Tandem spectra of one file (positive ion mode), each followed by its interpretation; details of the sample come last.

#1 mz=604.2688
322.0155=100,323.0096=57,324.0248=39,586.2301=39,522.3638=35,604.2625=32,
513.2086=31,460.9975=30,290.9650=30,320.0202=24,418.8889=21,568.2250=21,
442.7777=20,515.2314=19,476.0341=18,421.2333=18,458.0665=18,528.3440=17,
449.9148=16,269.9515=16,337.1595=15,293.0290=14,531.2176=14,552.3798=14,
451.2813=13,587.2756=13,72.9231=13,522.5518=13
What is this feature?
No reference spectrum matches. No confident formula. Losses from the precursor: C3H9NO2 to 513.2086. Elutes at 951 s.

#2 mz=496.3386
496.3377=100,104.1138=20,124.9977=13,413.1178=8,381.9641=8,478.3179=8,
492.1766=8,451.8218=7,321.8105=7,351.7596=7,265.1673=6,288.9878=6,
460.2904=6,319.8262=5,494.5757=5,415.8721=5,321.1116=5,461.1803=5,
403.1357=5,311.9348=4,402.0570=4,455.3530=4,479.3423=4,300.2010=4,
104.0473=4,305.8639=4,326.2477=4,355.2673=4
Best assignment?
Tentative composition C24H51NO7P+. This scan alone may not settle the call. Elutes at 970 s.

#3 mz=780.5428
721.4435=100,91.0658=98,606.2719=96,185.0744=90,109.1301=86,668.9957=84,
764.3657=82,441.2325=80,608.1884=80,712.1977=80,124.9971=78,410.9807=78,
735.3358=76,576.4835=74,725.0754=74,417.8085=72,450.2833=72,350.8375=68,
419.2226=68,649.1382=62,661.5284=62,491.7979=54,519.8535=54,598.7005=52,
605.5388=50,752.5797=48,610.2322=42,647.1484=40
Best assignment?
Tentative composition C44H79NO8P+. This scan alone may not settle the call. Much of the strong signal is not assigned to this ion. Elutes at 979 s.

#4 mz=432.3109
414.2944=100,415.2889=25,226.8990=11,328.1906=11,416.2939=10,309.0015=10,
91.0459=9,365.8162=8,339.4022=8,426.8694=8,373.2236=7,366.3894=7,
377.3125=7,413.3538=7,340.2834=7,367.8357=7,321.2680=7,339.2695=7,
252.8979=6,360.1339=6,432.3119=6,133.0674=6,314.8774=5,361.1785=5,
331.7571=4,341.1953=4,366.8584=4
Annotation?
Tentative composition C26H42NO4+. Elutes at 985 s.

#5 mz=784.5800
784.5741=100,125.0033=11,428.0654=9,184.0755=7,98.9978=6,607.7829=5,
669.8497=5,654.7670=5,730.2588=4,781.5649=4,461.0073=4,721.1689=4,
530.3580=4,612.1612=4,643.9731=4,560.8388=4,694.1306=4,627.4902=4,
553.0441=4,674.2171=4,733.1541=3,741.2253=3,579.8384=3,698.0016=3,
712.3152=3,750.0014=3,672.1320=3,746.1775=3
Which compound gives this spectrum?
Tentative composition C44H83NO8P+. Elutes at 990 s.

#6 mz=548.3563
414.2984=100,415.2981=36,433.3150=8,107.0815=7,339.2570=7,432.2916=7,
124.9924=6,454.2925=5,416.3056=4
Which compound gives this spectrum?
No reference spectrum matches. No confident formula. Elutes at 994 s.

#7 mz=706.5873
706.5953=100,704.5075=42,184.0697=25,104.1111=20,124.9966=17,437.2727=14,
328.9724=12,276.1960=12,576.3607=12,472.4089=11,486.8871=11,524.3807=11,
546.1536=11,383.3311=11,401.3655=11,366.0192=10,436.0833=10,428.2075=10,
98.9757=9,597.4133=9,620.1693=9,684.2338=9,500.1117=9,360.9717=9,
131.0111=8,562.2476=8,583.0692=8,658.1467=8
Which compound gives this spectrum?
Tentative composition C39H82N2O6P+. The selected precursor is its M+1 isotope peak. Elutes at 997 s.

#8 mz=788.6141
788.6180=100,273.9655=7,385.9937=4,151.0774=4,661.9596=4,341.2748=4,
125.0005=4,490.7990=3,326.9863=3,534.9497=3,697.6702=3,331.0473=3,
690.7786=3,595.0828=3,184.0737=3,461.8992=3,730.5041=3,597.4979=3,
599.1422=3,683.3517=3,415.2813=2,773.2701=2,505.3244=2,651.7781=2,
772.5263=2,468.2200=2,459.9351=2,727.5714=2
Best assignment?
Tentative composition C44H87NO8P+. Elutes at 1002 s.

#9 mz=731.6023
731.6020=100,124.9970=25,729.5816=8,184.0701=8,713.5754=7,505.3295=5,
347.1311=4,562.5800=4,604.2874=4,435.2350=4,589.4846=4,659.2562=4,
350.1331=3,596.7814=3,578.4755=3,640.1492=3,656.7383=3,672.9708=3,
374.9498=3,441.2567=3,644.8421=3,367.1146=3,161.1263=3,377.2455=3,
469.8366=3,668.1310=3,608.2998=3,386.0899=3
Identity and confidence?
Tentative composition C41H84N2O6P+. Elutes at 1002 s.

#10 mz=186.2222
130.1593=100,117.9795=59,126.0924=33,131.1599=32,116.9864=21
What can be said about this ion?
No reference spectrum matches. No confident formula. Losses from the precursor: C4H8 to 130.1593. Low-mass fragments fit 130.1593 C8H20N+. Elutes at 1005 s.

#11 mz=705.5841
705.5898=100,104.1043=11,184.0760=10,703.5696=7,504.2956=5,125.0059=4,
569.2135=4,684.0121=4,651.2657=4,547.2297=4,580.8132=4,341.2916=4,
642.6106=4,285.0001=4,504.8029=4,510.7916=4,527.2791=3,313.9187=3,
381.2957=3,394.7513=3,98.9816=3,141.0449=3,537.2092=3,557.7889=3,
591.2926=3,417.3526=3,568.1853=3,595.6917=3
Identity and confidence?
Tentative composition C39H82N2O6P+. This scan alone may not settle the call. Elutes at 1008 s.

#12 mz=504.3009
461.2611=100 C21H43NaO7P+ (loss of C2H5N),504.2947=40,462.2705=14,443.2515=13 C21H41NaO6P+ (loss of C2H7NO),341.3083=7,456.0610=4
Which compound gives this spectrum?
A weak lead: LPE 18:0, C23H48NO7P, [M+Na]+. Elutes at 1012 s.

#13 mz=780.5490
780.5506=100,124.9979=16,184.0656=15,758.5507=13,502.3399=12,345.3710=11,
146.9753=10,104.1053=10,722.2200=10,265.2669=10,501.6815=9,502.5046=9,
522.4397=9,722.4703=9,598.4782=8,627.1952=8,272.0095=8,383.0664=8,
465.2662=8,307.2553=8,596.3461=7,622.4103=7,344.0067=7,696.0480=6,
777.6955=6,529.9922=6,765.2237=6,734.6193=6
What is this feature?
Ion formula C42H80NNaO8P+; adduct and structure open. This ion alone may not settle the call. Elutes at 1021 s.

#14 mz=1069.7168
487.2724=100,104.1065=76 C5H14NO+,546.3511=66,1069.7151=53 C52H108N2NaO14P2+ (precursor),547.3483=32,488.2641=23,
524.3817=23,525.3663=7,489.2786=6,341.2943=5
Best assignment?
A weak lead: LPC 18:0, C26H54NO7P, [2M+Na]+. This ion alone may not settle the call. Elutes at 1036 s.

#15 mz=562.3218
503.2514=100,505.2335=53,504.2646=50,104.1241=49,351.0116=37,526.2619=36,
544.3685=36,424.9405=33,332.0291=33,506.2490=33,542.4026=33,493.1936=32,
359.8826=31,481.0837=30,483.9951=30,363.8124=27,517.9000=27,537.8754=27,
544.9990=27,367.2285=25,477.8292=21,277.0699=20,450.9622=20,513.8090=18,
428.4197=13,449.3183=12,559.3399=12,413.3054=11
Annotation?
Tentative composition C26H54KNO7P+. This ion alone may not settle the call. Much of the strong signal is not assigned to this ion. Elutes at 1040 s.

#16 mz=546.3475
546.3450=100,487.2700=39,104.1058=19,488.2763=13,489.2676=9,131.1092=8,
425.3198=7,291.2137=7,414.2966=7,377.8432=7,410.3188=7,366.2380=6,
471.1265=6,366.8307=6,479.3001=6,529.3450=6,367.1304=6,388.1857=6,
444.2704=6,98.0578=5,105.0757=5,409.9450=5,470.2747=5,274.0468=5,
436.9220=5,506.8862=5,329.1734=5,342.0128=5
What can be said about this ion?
Ion formula C26H54NNaO7P+; adduct and structure open. This ion alone may not settle the call. Elutes at 1045 s.

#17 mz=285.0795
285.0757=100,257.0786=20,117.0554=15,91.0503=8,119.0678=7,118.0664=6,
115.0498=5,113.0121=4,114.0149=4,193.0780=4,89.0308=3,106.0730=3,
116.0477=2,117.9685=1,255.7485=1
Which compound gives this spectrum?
Tentative composition C16H14ClN2O+. This scan alone may not settle the call. Elutes at 1048 s.

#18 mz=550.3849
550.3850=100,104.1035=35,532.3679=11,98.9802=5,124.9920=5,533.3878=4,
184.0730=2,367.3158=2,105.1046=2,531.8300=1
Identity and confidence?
Ion formula C28H57NO7P+; adduct and structure open. Elutes at 1053 s.

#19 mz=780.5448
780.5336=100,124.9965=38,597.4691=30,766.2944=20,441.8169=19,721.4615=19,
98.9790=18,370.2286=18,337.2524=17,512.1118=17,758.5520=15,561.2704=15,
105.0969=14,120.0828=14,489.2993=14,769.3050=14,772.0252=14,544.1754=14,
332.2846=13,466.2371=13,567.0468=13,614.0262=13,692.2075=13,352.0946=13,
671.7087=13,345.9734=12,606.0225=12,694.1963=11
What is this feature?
Ion formula C42H80NNaO8P+; adduct and structure open. This ion alone may not settle the call. Much of the strong signal is not assigned to this ion. Elutes at 1063 s.

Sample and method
Organism or sample type: Homo sapiens
Instrument: micrOTOF-Q II
Study design: Hospitalized patients with moderate or severe COVID-19 were enrolled in a randomized trial of chloroquine plus placebo versus chloroquine plus colchicine. Blood samples were profiled by LC-MS metabolomics to describe the clinical profile and systemic inflammation.
Sample: clinical group: COVID-19 (SARS-CoV-2), hospitalized; method: reverse phase C18, ESI positive, micrOTOF-Q II; material: blood; extract: acetonitrile-methanol (1:1)
Title: Randomized clinical trial for the treatment of moderate to severe cases of the disease caused by the new coronavirus-2019 with chloroquine and placebo versus chloroquine and colchicine
Keywords: SARS-CoV-2, Covid-19, chloroquine, colchicine, CoronaMassKB
